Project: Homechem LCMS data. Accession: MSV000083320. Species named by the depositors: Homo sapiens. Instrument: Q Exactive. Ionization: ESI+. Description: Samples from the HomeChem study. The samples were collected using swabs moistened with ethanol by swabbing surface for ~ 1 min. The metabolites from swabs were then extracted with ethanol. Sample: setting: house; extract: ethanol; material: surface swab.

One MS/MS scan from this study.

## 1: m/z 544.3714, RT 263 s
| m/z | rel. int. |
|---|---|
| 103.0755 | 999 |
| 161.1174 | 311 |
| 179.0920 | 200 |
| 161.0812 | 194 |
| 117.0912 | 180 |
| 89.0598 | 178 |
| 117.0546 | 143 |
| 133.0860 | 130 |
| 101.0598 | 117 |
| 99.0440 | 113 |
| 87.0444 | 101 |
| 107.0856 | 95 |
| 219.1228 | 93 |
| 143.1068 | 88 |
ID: Ion formula probably C25H54NO11+. A better scan would help confirm this. (p = 0.51).
Assigned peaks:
219.1228 C10H19O5+
179.0920 C7H15O5+
161.1174 C8H17O3+
161.0812 C7H13O4+
143.1068 C8H15O2+
133.0860 C6H13O3+
117.0912 C6H13O2+
117.0546 C5H9O3+
107.0856 C8H11+
103.0755 C5H11O2+
101.0598 C5H9O2+
99.0440 C5H7O2+
89.0598 C4H9O2+
87.0444 C4H7O2+
